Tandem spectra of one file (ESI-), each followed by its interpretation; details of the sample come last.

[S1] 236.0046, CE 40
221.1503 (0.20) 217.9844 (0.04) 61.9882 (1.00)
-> Tentative composition C6H6NO9-. RT = 498 s

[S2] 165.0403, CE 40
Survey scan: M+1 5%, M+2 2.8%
165.0404 (0.89)(C5H9O6- (precursor)) 149.0094 (0.49)(C4H5O6- (loss of CH4)) 147.0302 (0.08)(C5H7O5- (loss of H2O)) 129.0192 (0.18)(C5H5O4- (loss of 2 H2O)) 121.0293 (0.23) 99.0087 (0.10)(C4H3O3- (loss of CH6O3)) 87.0086 (0.05)(C3H3O3- (loss of C2H6O3)) 85.0292 (0.04)(C4H5O2- (loss of CH4O4)) 79.9572 (0.50) 75.0086 (1.00)(C2H3O3- (loss of C3H6O3)) 72.9931 (0.05)(C2HO3- (loss of C3H8O3)) 71.0138 (0.04) 59.0136 (0.15)(C2H3O2-) 57.0342 (0.03)
-> [M-H]- of C5H10O6; best candidate, uncertain: Xylonic acid, O=C(O)C(O)C(O)C(O)CO. Likely class: Organooxygen compounds. RT = 497 s.
Structure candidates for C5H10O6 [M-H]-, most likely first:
  0.70 Xylonic acid, O=C(O)C(O)C(O)C(O)CO
  0.30 none of these

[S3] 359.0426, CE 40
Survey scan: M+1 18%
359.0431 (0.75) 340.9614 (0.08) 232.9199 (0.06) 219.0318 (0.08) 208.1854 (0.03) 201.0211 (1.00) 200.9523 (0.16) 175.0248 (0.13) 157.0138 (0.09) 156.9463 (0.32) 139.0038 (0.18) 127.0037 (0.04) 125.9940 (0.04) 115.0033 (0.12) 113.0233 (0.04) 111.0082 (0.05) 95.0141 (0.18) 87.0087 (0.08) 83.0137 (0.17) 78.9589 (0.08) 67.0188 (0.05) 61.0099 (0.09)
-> No annotation. RT = 497 s

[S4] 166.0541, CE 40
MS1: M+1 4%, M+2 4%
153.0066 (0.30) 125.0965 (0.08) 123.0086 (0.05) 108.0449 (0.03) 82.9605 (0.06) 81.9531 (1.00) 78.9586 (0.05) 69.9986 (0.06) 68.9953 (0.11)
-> Tentative composition C5H12NO3S-. A better scan would help confirm this. Some main peaks are unassigned, so the spectrum may be mixed. RT = 496 s

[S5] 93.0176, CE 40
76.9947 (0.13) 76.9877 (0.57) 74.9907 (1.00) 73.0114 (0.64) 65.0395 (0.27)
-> Losses from the precursor: HF to 73.0114. The spectrum may be mixed. RT = 494 s

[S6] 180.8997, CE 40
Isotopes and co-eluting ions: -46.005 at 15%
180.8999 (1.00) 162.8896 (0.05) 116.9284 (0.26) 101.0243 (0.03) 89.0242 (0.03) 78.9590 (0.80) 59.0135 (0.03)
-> Reads as inorganic or metal-containing ion. RT = 498 s

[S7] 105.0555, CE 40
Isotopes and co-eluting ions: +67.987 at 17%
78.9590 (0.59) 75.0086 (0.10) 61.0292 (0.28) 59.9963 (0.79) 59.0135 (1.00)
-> [M-H]- of C4H10O3; a weak lead is Diethylene glycol, OCCOCCO or something close to it. RT = 496 s

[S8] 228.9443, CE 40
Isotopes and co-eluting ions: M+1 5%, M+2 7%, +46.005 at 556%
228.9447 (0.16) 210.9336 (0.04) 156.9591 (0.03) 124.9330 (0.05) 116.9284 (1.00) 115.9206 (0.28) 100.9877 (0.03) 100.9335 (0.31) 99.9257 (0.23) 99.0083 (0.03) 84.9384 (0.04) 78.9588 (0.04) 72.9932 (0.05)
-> Reads as inorganic or metal-containing ion. RT = 497 s

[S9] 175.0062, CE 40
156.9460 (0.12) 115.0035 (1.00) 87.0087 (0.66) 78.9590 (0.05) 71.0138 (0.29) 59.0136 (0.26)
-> Not annotated. The spectrum may be mixed. RT = 496 s

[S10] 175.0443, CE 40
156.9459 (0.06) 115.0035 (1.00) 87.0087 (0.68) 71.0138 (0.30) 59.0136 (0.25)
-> Unassigned. The spectrum may be mixed. RT = 498 s

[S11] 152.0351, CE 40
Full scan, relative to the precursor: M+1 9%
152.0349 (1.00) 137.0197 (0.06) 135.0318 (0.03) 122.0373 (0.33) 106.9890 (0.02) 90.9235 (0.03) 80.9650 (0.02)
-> C7H6NO3-; most likely C7H7NO3 as [M-H]-. No structure assigned. RT = 496 s

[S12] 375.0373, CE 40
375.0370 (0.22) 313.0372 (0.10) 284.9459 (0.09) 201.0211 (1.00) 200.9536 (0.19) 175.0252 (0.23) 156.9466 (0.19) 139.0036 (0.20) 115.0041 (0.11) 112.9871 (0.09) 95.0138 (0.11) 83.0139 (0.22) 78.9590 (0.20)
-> No confident match or formula. RT = 495 s

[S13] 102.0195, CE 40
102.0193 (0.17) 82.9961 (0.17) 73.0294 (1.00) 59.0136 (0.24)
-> Composition C3H4NO3-; not identified further. The spectrum may be mixed. RT = 497 s

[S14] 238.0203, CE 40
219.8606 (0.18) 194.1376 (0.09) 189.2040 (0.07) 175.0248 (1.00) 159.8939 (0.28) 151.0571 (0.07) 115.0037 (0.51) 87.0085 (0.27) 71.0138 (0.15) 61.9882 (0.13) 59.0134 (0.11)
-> Tentative composition C6H8NO9-. RT = 494 s

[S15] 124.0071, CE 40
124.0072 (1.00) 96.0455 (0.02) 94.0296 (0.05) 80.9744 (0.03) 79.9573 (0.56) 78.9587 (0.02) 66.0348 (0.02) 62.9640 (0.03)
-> [M-H]- of C2H7NO3S; best candidate, uncertain: Taurine, NCCS(=O)(=O)O. The spectrum may be mixed. RT = 497 s.
Structure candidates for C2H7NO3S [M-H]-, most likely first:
  0.52 Taurine, NCCS(=O)(=O)O
  0.09 dimethylsulfamic acid, CN(C)S(=O)(=O)O
  0.39 none of these

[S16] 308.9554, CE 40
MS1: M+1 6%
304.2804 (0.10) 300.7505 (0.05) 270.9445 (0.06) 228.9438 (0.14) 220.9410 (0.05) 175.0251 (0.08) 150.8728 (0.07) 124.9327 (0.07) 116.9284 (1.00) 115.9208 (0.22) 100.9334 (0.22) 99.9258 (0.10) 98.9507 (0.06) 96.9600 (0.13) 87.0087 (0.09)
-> Reads as inorganic or metal-containing ion. RT = 498 s

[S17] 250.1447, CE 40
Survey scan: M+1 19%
250.1447 (1.00)(C14H20NO3- (precursor)) 234.2894 (0.02) 234.1136 (0.03)(C13H16NO3- (loss of CH4)) 231.2439 (0.04) 179.0582 (0.03)(C9H9NO3-•) 178.0504 (0.11)(C9H8NO3- (loss of C5H12)) 170.9516 (0.03) 141.0460 (0.02) 107.1424 (0.02) 89.0903 (0.02)
-> Tentative composition C14H20NO3-. RT = 495 s

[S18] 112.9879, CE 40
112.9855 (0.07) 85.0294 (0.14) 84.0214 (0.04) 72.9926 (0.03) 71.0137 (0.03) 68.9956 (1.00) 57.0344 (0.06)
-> Unassigned. The spectrum may be mixed. RT = 495 s

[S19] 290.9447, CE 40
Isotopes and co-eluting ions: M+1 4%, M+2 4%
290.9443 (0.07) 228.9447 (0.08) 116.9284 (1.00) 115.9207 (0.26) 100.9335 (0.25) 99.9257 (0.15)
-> Reads as inorganic or metal-containing ion. RT = 496 s

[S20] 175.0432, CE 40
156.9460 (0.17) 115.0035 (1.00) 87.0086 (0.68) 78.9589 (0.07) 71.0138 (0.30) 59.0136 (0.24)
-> No annotation. The spectrum may be mixed. RT = 495 s

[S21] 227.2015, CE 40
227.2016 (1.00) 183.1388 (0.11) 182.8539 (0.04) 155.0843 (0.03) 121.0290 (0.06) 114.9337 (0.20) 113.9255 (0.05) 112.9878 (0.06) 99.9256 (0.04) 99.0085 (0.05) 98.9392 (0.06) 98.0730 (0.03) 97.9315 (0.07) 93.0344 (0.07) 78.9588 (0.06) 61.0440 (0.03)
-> Tentative composition C14H27O2-. The spectrum may be mixed. RT = 495 s

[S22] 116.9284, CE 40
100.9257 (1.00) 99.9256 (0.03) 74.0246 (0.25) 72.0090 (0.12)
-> No annotation. RT = 496 s

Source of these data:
Acquired on: Thermo Q Exactive HF-X Orbitrap
Run type: pooled QC
Method: data-dependent MS/MS, negative mode
Sample: material: Brain; chromatography: HILIC; SeQuant ZIC- pHILIC (150 x 2.1mm,5um)
Study: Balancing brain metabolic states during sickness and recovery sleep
